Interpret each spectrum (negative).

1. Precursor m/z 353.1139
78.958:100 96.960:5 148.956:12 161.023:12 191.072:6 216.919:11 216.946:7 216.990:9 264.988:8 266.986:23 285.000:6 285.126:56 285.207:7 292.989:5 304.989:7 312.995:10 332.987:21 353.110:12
Ion formula probably C15H23NaO6P-. Another ion of the same compound would help confirm this. The spectrum may be mixed. RT 6.8 min. Energy setting: 40.

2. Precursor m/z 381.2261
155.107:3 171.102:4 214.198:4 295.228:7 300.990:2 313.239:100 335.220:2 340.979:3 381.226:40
Composition C19H34NaO6-; not identified further. Another ion of the same compound would help confirm this. RT 6.9 min. Energy setting: 40.

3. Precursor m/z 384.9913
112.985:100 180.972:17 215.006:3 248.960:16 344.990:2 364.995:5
Likely inorganic or metal-containing ion. The spectrum may be mixed. RT 6.9 min. Energy setting: 40.

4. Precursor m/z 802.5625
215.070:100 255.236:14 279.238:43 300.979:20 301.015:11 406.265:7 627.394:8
Likely the lipid PC 34:2 (C42H80NO8P, [M+HCOO]-). A better scan would help confirm this. RT 6.8 min. Energy setting: 40.
Assigned peaks: 215.070: C13H11O3-

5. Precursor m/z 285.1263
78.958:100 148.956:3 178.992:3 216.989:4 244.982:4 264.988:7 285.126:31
Likely formula C14H23O4P ([M-H]-, ion C14H22O4P-). Class: Organic phosphoric acids and derivatives. RT 6.8 min. Energy setting: 40.
Assigned peaks: 78.958: O3P-; 285.126: C14H22O4P- (precursor)
Ranked candidates for C14H23O4P [M-H]-: (4-octylphenyl) dihydrogen phosphate, CCCCCCCCc1ccc(OP(=O)(O)O)cc1, p=9%; (2,4-ditert-butylphenyl) dihydrogen phosphate, CC(C)(C)c1ccc(OP(=O)(O)O)c(C(C)(C)C)c1, p=7%; something else, p=84%

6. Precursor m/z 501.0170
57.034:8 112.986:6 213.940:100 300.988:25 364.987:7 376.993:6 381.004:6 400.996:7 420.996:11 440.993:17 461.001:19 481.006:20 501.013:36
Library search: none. No formula scored well. The spectrum may be mixed. RT 6.9 min. Energy setting: 40.

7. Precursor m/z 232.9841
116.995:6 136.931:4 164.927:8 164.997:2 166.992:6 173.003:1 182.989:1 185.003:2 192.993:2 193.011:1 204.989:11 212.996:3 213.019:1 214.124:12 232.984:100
Ion formula probably C7F7O-. RT 6.9 min. Energy setting: 40.

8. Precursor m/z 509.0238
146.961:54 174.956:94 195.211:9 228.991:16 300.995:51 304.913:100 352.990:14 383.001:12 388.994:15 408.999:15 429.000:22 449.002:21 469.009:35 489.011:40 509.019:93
Likely inorganic or metal-containing ion. A better scan would help confirm this. The spectrum may be mixed. RT 6.8 min. Energy setting: 40.

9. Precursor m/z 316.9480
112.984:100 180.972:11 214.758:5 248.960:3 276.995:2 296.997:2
Likely inorganic or metal-containing ion. RT 6.8 min. Energy setting: 40.

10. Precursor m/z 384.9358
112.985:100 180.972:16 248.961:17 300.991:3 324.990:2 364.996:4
Reads as salt cluster ion (C6O6F9Na2-). RT 6.9 min. Energy setting: 40.

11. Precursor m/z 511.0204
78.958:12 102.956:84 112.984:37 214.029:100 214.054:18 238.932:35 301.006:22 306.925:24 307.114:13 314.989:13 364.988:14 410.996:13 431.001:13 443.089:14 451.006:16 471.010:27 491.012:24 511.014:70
Likely inorganic or metal-containing ion. A better scan would help confirm this. The spectrum may be mixed. RT 6.8 min. Energy setting: 40.

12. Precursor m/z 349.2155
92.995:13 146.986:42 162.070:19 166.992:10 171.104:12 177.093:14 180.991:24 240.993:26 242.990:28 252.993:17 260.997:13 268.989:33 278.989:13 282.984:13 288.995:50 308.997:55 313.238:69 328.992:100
Ion formula probably C18H34ClO4-. Another ion of the same compound would help confirm this. RT 6.8 min. Energy setting: 40.

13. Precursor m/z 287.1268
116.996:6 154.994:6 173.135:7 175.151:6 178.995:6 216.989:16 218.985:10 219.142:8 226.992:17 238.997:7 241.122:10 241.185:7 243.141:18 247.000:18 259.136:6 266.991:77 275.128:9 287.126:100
Ion formula probably C17H19O4-. The spectrum may be mixed. RT 6.8 min. Energy setting: 40.

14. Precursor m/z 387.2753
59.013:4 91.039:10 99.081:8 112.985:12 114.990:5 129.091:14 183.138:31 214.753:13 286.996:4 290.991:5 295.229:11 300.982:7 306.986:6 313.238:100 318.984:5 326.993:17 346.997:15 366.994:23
Composition C21H39O6-; not identified further. The spectrum may be mixed. RT 6.9 min. Energy setting: 40.

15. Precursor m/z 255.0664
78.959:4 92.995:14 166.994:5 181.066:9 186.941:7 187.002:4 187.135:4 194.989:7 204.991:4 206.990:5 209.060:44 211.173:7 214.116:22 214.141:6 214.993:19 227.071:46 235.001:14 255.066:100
Ion formula probably C15H11O4-. The spectrum may be mixed. RT 6.8 min. Energy setting: 40.

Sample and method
Species: Triticum aestivum
Instrument: Thermo Q Exactive HF-X Orbitrap
Preparation in this study: Grains (100 mg) ground in liquid nitrogen, extracted with 80% methanol, diluted to 53% methanol. Hypersil Gold C18 column, 12-min gradient, Q Exactive HF-X, positive and negative polarity.
Study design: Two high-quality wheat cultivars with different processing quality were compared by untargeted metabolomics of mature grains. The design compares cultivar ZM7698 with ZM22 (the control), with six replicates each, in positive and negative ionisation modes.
Extract: 80% methanol
Material: grain
Method: negative polarity, C18
Strain: Zhoumai 22
Title: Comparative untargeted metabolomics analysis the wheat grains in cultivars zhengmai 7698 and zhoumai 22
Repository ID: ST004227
